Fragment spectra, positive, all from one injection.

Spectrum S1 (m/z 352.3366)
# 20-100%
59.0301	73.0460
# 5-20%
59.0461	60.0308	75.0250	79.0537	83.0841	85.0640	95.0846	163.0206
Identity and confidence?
Fragments with one fitting formula: 95.0846 C7H11+, 83.0841 C6H11+, 79.0537 C6H7+. Eluted at 1752 s.

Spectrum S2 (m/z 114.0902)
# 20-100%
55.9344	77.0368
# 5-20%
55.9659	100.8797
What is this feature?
Tentative composition C6H12NO+. Some main peaks are unassigned, so the spectrum may be mixed. Eluted at 1753 s.

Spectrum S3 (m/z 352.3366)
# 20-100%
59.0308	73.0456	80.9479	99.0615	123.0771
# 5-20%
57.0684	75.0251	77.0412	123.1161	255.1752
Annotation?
Fragments with one fitting formula: 123.1161 C9H15+, 57.0684 C4H9+. Eluted at 1756 s.

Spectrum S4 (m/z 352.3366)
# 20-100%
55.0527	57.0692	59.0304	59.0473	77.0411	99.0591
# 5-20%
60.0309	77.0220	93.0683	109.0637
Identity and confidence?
Fragments with one fitting formula: 77.0220 C2H5O3+, 57.0692 C4H9+, 55.0527 C4H7+. Eluted at 1757 s.

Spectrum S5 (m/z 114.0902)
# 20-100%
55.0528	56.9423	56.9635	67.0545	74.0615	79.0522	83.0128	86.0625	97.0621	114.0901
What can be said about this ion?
Tentative composition C6H12NO+. Eluted at 1761 s.

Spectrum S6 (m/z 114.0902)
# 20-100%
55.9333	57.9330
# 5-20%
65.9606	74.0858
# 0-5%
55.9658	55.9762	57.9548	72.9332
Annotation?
Reads as inorganic or metal-containing ion. Eluted at 1761 s.

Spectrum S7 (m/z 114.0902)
# 20-100%
51.0217 [C4H3+ (C2H9NO lost)]	55.0537 [C4H7+ (C2H5NO lost)]	59.0469	60.8955	67.9340	69.0697 [C5H9+ (CH3NO lost)]	69.9597	70.0639 [C4H8N+ (C2H4O lost)]	80.0594	96.0780
What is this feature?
C6H12NO+; most likely C6H11NO as [M+H]+. No structure assigned. Eluted at 1764 s.
Chance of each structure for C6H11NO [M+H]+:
  Caprolactam, OC1=NCCCCC1: 0.17
  2,4-dimethyl-3,6-dihydrooxazine, CC1=CCON(C)C1: 0.06
  Cyclohexanone oxime, ON=C1CCCCC1: 0.05
  not listed: 0.72

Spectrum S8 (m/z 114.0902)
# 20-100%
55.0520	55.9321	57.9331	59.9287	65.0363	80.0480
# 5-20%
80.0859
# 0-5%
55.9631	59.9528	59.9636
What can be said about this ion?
C6H12NO+; most likely C6H11NO as [M+H]+. No structure assigned. Some main peaks are unassigned, so the spectrum may be mixed. Eluted at 1765 s.

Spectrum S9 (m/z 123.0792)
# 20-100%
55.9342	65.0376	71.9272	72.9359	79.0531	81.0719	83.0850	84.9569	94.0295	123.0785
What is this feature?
C8H11O+; most likely C8H10O as [M+H]+. No structure assigned. Some main peaks are unassigned, so the spectrum may be mixed. Eluted at 1774 s.

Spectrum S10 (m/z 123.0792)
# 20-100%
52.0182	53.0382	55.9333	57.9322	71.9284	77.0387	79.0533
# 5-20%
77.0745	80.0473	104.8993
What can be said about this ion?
C8H11O+; most likely C8H10O as [M+H]+. No structure assigned. Some main peaks are unassigned, so the spectrum may be mixed. Eluted at 1774 s.

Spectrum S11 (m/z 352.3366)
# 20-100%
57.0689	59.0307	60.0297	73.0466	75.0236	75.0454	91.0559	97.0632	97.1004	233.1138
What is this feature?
Fragments with one fitting formula: 97.1004 C7H13+, 57.0689 C4H9+. Eluted at 1775 s.

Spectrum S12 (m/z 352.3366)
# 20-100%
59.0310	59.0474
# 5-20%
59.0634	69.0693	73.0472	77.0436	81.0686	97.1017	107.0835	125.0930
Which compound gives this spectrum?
Fragments with one fitting formula: 81.0686 C6H9+, 69.0693 C5H9+. Eluted at 1776 s.

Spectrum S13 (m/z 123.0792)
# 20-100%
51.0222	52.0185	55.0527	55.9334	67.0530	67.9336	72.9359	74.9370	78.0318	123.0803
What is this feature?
C8H11O+; most likely C8H10O as [M+H]+. No structure assigned. Some main peaks are unassigned, so the spectrum may be mixed. Eluted at 1780 s.

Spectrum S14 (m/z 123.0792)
# 20-100%
51.0225 [C4H3+ (C4H8O lost)]	52.0253	53.0377 [C4H5+ (C4H6O lost)]	55.9331	63.0231 [C5H3+ (C3H8O lost)]	79.0529 [C6H7+ (C2H4O lost)]	91.0478	107.0481 [C7H7O+ (CH4 lost)]
# 5-20%
80.0975	114.8582
Annotation?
C8H11O+; most likely C8H10O as [M+H]+. No structure assigned. Eluted at 1781 s.
Chance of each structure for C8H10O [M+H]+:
  2-Ethylphenol, CCc1ccccc1O: 0.11
  2-Phenylethanol, OCCc1ccccc1: 0.05
  3,4-Xylenol, Cc1ccc(O)cc1C: 0.05
  not listed: 0.79

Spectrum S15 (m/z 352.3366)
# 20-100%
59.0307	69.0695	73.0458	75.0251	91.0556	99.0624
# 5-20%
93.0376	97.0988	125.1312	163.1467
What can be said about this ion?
Fragments with one fitting formula: 125.1312 C9H17+, 69.0695 C5H9+. Eluted at 1782 s.

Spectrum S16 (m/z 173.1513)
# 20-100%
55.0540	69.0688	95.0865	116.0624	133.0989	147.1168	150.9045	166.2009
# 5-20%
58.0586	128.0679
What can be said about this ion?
Tentative composition C10H21O2+. A better scan would help confirm this. Some main peaks are unassigned, so the spectrum may be mixed. Eluted at 1785 s.

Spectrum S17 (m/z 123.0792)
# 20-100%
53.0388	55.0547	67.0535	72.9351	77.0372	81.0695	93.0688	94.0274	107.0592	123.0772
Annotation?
Neutral losses: CH2O to 93.0688, C2H2O to 81.0695, C2H6O to 77.0372. Fragments with one fitting formula: 107.0592 C6H7N2+, 93.0688 C7H9+, 81.0695 C6H9+, 77.0372 C6H5+, 67.0535 C5H7+, 55.0547 C4H7+, 53.0388 C4H5+. Eluted at 1789 s.

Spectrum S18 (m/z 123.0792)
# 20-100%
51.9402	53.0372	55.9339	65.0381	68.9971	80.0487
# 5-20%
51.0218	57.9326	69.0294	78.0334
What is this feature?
Ion formula C8H11O+; adduct and structure open. A better scan would help confirm this. Some main peaks are unassigned, so the spectrum may be mixed. Eluted at 1790 s.

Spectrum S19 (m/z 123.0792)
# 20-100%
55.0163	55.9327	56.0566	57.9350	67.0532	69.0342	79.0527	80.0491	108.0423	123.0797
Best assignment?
Ion formula C8H11O+; adduct and structure open. Some main peaks are unassigned, so the spectrum may be mixed. Eluted at 1796 s.

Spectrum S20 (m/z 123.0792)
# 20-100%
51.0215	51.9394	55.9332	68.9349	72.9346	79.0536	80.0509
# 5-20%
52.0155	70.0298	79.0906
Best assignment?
C8H11O+; most likely C8H10O as [M+H]+. No structure assigned. Some main peaks are unassigned, so the spectrum may be mixed. Eluted at 1797 s.

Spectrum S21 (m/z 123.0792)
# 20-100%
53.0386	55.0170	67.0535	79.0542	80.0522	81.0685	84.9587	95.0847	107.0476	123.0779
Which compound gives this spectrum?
Neutral losses: CO to 95.0847, C2H2O to 81.0685, C5H8 to 55.0170. Fragments with one fitting formula: 95.0847 C7H11+, 81.0685 C6H9+, 79.0542 C6H7+, 67.0535 C5H7+, 55.0170 C3H3O+, 53.0386 C4H5+. Eluted at 1803 s.

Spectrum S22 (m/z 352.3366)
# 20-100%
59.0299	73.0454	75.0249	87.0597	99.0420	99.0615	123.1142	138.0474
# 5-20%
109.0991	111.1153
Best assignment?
Fragments with one fitting formula: 111.1153 C8H15+. Eluted at 1810 s.

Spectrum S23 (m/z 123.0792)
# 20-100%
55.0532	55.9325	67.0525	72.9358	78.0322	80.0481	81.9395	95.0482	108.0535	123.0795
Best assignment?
Tentative composition C8H11O+. Some main peaks are unassigned, so the spectrum may be mixed. Eluted at 1814 s.

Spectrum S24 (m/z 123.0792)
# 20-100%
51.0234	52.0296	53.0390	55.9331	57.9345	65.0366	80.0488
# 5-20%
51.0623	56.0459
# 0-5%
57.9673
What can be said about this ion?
C8H11O+; most likely C8H10O as [M+H]+. No structure assigned. Some main peaks are unassigned, so the spectrum may be mixed. Eluted at 1815 s.

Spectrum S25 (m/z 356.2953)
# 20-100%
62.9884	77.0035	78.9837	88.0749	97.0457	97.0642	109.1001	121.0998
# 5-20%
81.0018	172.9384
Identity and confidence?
Fragments with one fitting formula: 121.0998 C9H13+, 109.1001 C8H13+, 88.0749 C4H10NO+. Eluted at 1824 s.

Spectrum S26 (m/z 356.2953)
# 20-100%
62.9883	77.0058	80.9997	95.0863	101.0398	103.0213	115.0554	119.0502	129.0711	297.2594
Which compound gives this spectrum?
Unassigned. Eluted at 1830 s.

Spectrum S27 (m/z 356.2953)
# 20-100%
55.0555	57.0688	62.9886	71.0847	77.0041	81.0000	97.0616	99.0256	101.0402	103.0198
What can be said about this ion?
Tentative formulas, best first: C21H42NOS+ (score 0.54, explains 52%). If right, neutral C21H41NOS, [M+H]+. If C21H42NOS+: fragment formulas: 103.0198 C4H7OS+, 101.0402 C5H9S+, 99.0256 C5H7S+, 77.0041 C2H5OS+, 71.0847 C5H11+, 62.9886 CH3OS+, 57.0688 C4H9+. Eluted at 1831 s.

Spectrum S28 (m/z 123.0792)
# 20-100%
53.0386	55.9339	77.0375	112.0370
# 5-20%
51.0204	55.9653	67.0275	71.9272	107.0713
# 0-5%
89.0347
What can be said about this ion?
C8H11O+; most likely C8H10O as [M+H]+. No structure assigned. Some main peaks are unassigned, so the spectrum may be mixed. Eluted at 1837 s.

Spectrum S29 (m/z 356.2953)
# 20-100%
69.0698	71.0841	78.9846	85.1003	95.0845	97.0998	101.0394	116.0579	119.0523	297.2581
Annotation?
Fragments with one fitting formula: 97.0998 C7H13+, 95.0845 C7H11+, 85.1003 C6H13+, 71.0841 C5H11+, 69.0698 C5H9+. Eluted at 1843 s.

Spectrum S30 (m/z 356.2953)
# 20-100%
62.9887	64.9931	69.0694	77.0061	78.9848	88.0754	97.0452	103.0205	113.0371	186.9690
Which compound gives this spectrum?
Fragments with one fitting formula: 113.0371 C9H5+, 88.0754 C4H10NO+, 69.0694 C5H9+. Eluted at 1844 s.

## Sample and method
Organism: Brachypodium distachyon
Instrument: 6520 Quadrupole Time-of-Flight LC/MS
Preparation in this study: Nutrient solution centrifuged, 1.6 mL dried and redissolved in 100 uL water; 20 uL injected on C18 (Hypersil Gold AQ) column, water/acetonitrile formic acid gradient, Agilent 6520 qTOF, positive mode, m/z 100-1500.
Strain: Bd21 and SBW25
Material: plant growth solution
Data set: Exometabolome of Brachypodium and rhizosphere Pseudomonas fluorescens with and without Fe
